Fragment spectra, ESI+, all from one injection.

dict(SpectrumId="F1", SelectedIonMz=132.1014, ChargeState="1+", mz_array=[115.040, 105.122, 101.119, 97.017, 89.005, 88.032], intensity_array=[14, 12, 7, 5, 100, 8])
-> Ion formula probably C6H14NO2+. Some main peaks are unassigned, so the spectrum may be mixed. Retention 4.6 min.

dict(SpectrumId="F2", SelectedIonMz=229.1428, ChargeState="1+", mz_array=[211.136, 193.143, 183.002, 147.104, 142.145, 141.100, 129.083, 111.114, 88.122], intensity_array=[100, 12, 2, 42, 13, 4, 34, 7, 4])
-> Ion formula probably C12H21O4+. This scan alone may not settle the call. Retention 4.6 min.

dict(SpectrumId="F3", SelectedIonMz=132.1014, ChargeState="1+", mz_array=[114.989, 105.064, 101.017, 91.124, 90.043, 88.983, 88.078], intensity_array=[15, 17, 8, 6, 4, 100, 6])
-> Ion formula probably C6H14NO2+. This scan alone may not settle the call. Some main peaks are unassigned, so the spectrum may be mixed. Retention 4.6 min.

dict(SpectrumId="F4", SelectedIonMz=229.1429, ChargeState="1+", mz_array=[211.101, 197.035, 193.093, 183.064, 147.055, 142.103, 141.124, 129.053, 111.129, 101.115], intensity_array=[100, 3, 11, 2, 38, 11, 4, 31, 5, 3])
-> Ion formula probably C12H21O4+. This scan alone may not settle the call. Some main peaks are unassigned, so the spectrum may be mixed. Retention 4.6 min.

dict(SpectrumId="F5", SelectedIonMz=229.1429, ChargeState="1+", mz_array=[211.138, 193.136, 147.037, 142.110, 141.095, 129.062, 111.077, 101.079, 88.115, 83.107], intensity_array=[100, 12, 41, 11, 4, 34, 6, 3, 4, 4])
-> Ion formula probably C12H21O4+. This scan alone may not settle the call. Some main peaks are unassigned, so the spectrum may be mixed. Retention 4.6 min.

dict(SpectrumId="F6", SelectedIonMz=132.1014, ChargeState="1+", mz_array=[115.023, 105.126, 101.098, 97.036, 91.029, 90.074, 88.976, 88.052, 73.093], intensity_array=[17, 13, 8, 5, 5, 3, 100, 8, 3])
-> Ion formula probably C6H14NO2+. This scan alone may not settle the call. Some main peaks are unassigned, so the spectrum may be mixed. Retention 4.6 min.

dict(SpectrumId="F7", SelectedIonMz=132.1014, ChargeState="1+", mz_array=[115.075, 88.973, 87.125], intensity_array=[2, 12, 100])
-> Ion formula probably C6H14NO2+. Some main peaks are unassigned, so the spectrum may be mixed. Retention 4.6 min.

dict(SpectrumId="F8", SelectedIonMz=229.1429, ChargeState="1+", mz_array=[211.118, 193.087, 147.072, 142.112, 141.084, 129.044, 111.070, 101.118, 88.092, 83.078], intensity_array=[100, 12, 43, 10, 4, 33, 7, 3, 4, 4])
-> Ion formula probably C12H21O4+. This scan alone may not settle the call. Some main peaks are unassigned, so the spectrum may be mixed. Retention 4.7 min.

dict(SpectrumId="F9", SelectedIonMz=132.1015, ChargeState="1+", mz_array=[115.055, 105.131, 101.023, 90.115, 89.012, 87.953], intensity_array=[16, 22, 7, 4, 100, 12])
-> Ion formula probably C6H14NO2+. Some main peaks are unassigned, so the spectrum may be mixed. Retention 4.7 min.

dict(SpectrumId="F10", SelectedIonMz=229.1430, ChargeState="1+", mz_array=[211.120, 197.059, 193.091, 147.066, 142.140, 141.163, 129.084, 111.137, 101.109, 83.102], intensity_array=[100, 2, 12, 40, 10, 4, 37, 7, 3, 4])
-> Ion formula C12H21O4+; adduct and structure open. This scan alone may not settle the call. Some main peaks are unassigned, so the spectrum may be mixed. Retention 4.7 min.

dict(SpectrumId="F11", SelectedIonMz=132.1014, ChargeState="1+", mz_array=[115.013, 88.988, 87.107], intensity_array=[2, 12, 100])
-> Ion formula probably C6H14NO2+. This scan alone may not settle the call. Some main peaks are unassigned, so the spectrum may be mixed. Retention 4.7 min.

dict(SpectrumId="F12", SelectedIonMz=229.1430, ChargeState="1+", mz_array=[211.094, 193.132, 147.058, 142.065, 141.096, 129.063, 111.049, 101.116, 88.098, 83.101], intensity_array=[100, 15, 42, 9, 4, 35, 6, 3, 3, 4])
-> Ion formula C12H21O4+; adduct and structure open. This scan alone may not settle the call. Some main peaks are unassigned, so the spectrum may be mixed. Retention 4.7 min.

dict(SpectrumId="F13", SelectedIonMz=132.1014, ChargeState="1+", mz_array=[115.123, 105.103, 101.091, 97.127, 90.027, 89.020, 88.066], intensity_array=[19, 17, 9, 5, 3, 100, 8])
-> Ion formula probably C6H14NO2+. This scan alone may not settle the call. Some main peaks are unassigned, so the spectrum may be mixed. Retention 4.7 min.

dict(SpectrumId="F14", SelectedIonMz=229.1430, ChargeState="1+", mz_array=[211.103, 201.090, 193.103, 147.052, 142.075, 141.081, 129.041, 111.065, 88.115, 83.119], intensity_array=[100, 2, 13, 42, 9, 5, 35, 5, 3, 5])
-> Ion formula probably C12H21O4+. This scan alone may not settle the call. Some main peaks are unassigned, so the spectrum may be mixed. Retention 4.7 min.

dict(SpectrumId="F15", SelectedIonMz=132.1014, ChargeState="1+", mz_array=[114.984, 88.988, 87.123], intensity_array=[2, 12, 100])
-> Ion formula probably C6H14NO2+. This scan alone may not settle the call. Some main peaks are unassigned, so the spectrum may be mixed. Retention 4.7 min.

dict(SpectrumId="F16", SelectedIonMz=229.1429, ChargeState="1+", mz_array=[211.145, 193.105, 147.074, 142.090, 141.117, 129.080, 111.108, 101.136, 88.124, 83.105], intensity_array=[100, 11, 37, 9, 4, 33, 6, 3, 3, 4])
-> Ion formula probably C12H21O4+. This scan alone may not settle the call. Some main peaks are unassigned, so the spectrum may be mixed. Retention 4.7 min.

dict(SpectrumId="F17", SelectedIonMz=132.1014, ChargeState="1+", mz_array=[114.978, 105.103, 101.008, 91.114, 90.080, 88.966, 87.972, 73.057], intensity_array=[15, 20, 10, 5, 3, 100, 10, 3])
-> Ion formula probably C6H14NO2+. Some main peaks are unassigned, so the spectrum may be mixed. Retention 4.7 min.

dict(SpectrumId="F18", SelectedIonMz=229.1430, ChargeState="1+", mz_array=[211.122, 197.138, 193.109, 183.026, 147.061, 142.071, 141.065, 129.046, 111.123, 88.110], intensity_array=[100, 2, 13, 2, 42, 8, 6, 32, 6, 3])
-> Ion formula C12H21O4+; adduct and structure open. This scan alone may not settle the call. Some main peaks are unassigned, so the spectrum may be mixed. Retention 4.7 min.

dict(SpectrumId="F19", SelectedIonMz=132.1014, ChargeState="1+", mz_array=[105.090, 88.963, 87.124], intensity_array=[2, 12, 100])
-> Ion formula probably C6H14NO2+. Some main peaks are unassigned, so the spectrum may be mixed. Retention 4.7 min.

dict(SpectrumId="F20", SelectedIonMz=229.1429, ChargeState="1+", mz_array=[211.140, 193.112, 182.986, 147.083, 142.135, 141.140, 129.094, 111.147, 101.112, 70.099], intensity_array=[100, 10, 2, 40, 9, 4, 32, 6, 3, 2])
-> Ion formula probably C12H21O4+. Some main peaks are unassigned, so the spectrum may be mixed. Retention 4.7 min.

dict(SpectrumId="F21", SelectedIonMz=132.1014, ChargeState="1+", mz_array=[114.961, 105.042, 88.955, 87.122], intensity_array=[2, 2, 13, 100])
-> Ion formula probably C6H14NO2+. This scan alone may not settle the call. Some main peaks are unassigned, so the spectrum may be mixed. Retention 4.8 min.

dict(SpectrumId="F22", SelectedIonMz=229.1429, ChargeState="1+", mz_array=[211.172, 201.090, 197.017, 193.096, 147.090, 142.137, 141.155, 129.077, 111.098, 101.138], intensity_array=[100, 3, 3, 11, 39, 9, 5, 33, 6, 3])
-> Ion formula probably C12H21O4+. This scan alone may not settle the call. Some main peaks are unassigned, so the spectrum may be mixed. Retention 4.8 min.

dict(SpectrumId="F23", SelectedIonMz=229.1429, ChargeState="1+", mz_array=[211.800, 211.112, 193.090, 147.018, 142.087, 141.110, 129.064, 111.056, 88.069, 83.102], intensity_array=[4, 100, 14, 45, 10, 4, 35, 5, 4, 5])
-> Ion formula probably C12H21O4+. This scan alone may not settle the call. Some main peaks are unassigned, so the spectrum may be mixed. Retention 4.8 min.

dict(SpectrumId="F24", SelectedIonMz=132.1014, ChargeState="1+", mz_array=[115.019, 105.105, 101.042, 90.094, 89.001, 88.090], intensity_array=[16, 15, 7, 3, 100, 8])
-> Ion formula probably C6H14NO2+. This scan alone may not settle the call. Some main peaks are unassigned, so the spectrum may be mixed. Retention 4.8 min.

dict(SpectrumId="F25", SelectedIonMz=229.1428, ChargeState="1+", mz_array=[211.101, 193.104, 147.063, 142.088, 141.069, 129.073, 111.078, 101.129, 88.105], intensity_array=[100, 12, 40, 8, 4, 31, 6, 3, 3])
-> Ion formula probably C12H21O4+. This scan alone may not settle the call. Some main peaks are unassigned, so the spectrum may be mixed. Retention 4.8 min.

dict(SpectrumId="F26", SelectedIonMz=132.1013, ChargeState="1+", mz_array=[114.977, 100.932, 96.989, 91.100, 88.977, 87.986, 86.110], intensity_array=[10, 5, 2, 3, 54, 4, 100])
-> Ion formula probably C6H14NO2+. Retention 4.8 min.

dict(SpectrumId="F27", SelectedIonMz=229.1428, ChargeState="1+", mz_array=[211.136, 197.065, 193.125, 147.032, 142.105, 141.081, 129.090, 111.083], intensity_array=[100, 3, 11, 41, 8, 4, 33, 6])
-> Ion formula probably C12H21O4+. This scan alone may not settle the call. Some main peaks are unassigned, so the spectrum may be mixed. Retention 4.8 min.

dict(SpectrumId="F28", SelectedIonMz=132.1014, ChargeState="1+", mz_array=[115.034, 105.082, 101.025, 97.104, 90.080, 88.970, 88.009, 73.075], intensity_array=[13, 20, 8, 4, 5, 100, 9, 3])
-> Ion formula probably C6H14NO2+. This scan alone may not settle the call. Some main peaks are unassigned, so the spectrum may be mixed. Retention 4.8 min.

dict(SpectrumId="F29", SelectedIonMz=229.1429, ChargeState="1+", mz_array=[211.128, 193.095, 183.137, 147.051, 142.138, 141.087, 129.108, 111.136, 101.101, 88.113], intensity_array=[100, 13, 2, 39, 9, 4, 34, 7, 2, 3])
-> Ion formula probably C12H21O4+. This scan alone may not settle the call. Some main peaks are unassigned, so the spectrum may be mixed. Retention 4.8 min.

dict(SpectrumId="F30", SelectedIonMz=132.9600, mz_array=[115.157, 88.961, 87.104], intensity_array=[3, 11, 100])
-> Likely inorganic or metal-containing ion. This scan alone may not settle the call. Confidence 0.78. Retention 4.8 min.

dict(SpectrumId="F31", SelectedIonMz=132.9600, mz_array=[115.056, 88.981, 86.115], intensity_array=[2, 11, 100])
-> Likely inorganic or metal-containing ion. This scan alone may not settle the call. Confidence 0.78. Retention 4.9 min.

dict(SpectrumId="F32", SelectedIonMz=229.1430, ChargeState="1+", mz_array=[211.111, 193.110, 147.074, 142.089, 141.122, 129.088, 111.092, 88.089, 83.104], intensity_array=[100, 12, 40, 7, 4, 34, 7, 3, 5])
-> Ion formula probably C12H21O4+. This scan alone may not settle the call. Some main peaks are unassigned, so the spectrum may be mixed. Retention 4.9 min.

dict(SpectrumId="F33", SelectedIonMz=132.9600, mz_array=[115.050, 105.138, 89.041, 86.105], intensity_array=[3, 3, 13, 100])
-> Likely inorganic or metal-containing ion. This scan alone may not settle the call. Confidence 0.78. Retention 4.9 min.

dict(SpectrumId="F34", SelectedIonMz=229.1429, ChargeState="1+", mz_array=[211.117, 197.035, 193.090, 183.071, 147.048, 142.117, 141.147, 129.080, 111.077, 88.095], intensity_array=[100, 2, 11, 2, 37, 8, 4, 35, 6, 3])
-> Ion formula C12H21O4+; adduct and structure open. This scan alone may not settle the call. Some main peaks are unassigned, so the spectrum may be mixed. Retention 4.9 min.

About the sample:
Organism or sample type: Homo sapiens
Acquired on: LTQ Orbitrap Velos (Thermo Scientific)
Preparation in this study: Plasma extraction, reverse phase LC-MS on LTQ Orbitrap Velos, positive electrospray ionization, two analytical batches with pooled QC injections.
This injection: material: maternal plasma
Data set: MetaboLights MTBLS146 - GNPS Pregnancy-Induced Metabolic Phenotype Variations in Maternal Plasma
Keywords: Homo sapiens
